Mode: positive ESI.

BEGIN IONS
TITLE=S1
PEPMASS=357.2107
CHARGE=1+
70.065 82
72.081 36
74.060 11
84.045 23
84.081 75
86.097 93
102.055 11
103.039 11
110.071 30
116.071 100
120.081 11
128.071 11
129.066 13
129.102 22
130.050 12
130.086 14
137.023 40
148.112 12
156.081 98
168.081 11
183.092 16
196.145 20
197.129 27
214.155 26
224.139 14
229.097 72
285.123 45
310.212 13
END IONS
Likely formula C16H28N4O5 ([M+H]+, ion C16H29N4O5+). This scan alone may not settle the call. Eluted at 109 s.
Assigned peaks: 70.065 = C4H8N+; 72.081 = C4H10N+; 74.060 = C3H8NO+; 84.045 = C4H6NO+; 84.081 = C5H10N+; 86.097 = C5H12N+; 102.055 = C4H8NO2+; 103.039 = C4H7O3+; 110.071 = C5H8N3+; 116.071 = C5H10NO2+; 120.081 = C8H10N+; 128.071 = C6H10NO2+; 129.066 = C5H9N2O2+; 129.102 = C6H13N2O+; 130.050 = C5H8NO3+; 130.086 = C6H12NO2+; 137.023 = C7H5O3+; 148.112 = C10H14N+; 156.081 = C11H10N+; 168.081 = C12H10N+ (loss of C4H19N3O5); 183.092 = C12H11N2+ (loss of C4H18N2O5); 196.145 = C10H18N3O+ (loss of C6H11NO4); 197.129 = C10H17N2O2+ (loss of C6H12N2O3); 214.155 = C10H20N3O2+ (loss of C6H9NO3); 224.139 = C11H18N3O2+ (loss of C5H11NO3); 229.097 = C13H13N2O2+ (loss of C3H16N2O3)

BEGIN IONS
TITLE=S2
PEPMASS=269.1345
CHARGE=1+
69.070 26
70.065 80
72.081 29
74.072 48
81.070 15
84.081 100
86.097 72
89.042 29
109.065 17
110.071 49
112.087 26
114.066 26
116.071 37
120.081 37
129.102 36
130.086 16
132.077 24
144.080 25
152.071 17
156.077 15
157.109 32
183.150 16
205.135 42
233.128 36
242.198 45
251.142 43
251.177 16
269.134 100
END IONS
Small ions: 130.086 C6H12NO2+, 116.071 C5H10NO2+, 114.066 C4H8N3O+, 81.070 C6H9+, 74.072 C2H8N3+, 72.081 C4H10N+, 70.065 C4H8N+, 69.070 C5H9+. Eluted at 110 s.

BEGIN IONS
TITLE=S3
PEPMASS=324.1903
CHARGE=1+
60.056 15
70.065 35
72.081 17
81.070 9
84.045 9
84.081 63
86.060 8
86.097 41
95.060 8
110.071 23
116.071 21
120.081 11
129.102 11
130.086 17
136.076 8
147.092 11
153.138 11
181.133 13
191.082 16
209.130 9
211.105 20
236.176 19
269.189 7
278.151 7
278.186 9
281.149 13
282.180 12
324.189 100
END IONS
Ranked ion formulas (unconfirmed): C16H26N3O4+ (91% of fragment height). Precursor loses C2H2O to 282.180, CH2O2 to 278.186. Small ions: 153.138 C9H17N2+, 147.092 C9H11N2+, 130.086 C6H12NO2+, 120.081 C8H10N+, 116.071 C5H10NO2+, 95.060 C5H7N2+, 86.097 C5H12N+, 86.060 C4H8NO+, 84.081 C5H10N+, 84.045 C4H6NO+, 81.070 C6H9+, 72.081 C4H10N+, 70.065 C4H8N+. Eluted at 109 s.

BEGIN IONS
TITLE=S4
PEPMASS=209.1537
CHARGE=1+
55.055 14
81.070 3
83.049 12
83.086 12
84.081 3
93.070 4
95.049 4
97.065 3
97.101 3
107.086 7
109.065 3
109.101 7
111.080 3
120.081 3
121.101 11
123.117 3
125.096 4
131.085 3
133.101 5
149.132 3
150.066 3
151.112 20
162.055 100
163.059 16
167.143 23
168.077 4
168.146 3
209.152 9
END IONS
Likely formula C13H20O2 ([M+H]+, ion C13H21O2+). Eluted at 110 s.

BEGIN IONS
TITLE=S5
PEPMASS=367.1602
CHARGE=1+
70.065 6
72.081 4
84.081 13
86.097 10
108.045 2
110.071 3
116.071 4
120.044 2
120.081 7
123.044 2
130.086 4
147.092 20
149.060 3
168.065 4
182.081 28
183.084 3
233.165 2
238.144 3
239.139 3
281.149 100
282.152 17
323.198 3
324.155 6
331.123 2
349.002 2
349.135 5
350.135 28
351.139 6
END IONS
Ion formula probably C16H23N4O6+. This scan alone may not settle the call. Eluted at 109 s.
Assigned peaks: 70.065 = C4H8N+; 84.081 = C5H10N+; 86.097 = C5H12N+; 116.071 = C5H10NO2+; 120.081 = C8H10N+; 147.092 = C9H11N2+; 168.065 = C8H10NO3+ (loss of C8H13N3O3); 182.081 = C9H12NO3+ (loss of C7H11N3O3); 281.149 = C14H21N2O4+ (loss of C2H2N2O2); 324.155 = C15H22N3O5+ (loss of HNCO); 350.135 = C16H20N3O6+ (loss of NH3)

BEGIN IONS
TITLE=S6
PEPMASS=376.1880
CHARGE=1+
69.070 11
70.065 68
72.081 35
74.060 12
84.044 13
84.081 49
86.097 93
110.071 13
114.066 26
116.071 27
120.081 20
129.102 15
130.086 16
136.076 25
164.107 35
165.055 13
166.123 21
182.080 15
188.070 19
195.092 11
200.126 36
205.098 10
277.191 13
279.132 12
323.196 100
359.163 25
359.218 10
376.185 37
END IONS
Ion formula probably C19H26N3O5+. This scan alone may not settle the call. Eluted at 110 s.
Assigned peaks: 69.070 = C5H9+; 70.065 = C4H8N+; 72.081 = C4H10N+; 74.060 = C3H8NO+; 84.044 = C4H6NO+; 84.081 = C5H10N+; 86.097 = C5H12N+; 110.071 = C5H8N3+; 114.066 = C4H8N3O+; 116.071 = C5H10NO2+; 120.081 = C8H10N+; 129.102 = C6H13N2O+; 130.086 = C6H12NO2+; 136.076 = C8H10NO+; 164.107 = C10H14NO+; 165.055 = C9H9O3+; 166.123 = C10H16NO+; 188.070 = C11H10NO2+ (loss of C8H16N2O3); 195.092 = C13H11N2+ (loss of C6H15NO5); 205.098 = C11H13N2O2+ (loss of C8H13NO3); 277.191 = C16H25N2O2+ (loss of C3HNO3); 376.185 = C19H26N3O5+ precursor

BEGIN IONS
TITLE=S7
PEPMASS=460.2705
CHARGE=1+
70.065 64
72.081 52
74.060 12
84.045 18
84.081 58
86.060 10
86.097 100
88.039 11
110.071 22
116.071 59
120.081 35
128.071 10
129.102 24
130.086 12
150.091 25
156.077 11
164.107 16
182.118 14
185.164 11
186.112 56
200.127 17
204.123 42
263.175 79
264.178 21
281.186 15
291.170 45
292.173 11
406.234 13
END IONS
Small ions: 164.107 C10H14NO+, 150.091 C9H12NO+, 130.086 C6H12NO2+, 128.071 C6H10NO2+, 120.081 C8H10N+, 116.071 C5H10NO2+, 88.039 C3H6NO2+, 86.097 C5H12N+, 86.060 C4H8NO+, 84.081 C5H10N+, 84.045 C4H6NO+, 74.060 C3H8NO+, 72.081 C4H10N+, 70.065 C4H8N+. Eluted at 109 s.

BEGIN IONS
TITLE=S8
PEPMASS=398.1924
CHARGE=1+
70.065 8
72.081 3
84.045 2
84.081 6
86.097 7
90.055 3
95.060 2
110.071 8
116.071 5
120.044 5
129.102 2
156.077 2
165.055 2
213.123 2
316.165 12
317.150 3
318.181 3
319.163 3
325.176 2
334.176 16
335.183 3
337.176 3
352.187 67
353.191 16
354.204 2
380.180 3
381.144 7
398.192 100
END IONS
Ion formula probably C18H28N3O7+. Eluted at 110 s.
Assigned peaks: 70.065 = C4H8N+; 72.081 = C4H10N+; 84.081 = C5H10N+; 86.097 = C5H12N+; 90.055 = C3H8NO2+; 110.071 = C5H8N3+; 116.071 = C5H10NO2+; 120.044 = C7H6NO+; 316.165 = C17H22N3O3+ (loss of CH6O4); 317.150 = C17H21N2O4+ (loss of CH7NO3); 334.176 = C17H24N3O4+ (loss of CH2O2 + H2O); 337.176 = C17H25N2O5+ (loss of CH3NO2); 352.187 = C17H26N3O5+ (loss of CH2O2); 398.192 = C18H28N3O7+ precursor

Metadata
Species: Mus musculus
Mass spectrometer: Q Exactive
Study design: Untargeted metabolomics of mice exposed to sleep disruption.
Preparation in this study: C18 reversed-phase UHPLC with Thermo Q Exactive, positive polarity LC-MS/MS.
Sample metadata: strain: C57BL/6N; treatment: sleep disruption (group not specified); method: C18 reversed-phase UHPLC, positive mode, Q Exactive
Data set: ONR MouseStudy
Keywords: Sleep disruption
MassIVE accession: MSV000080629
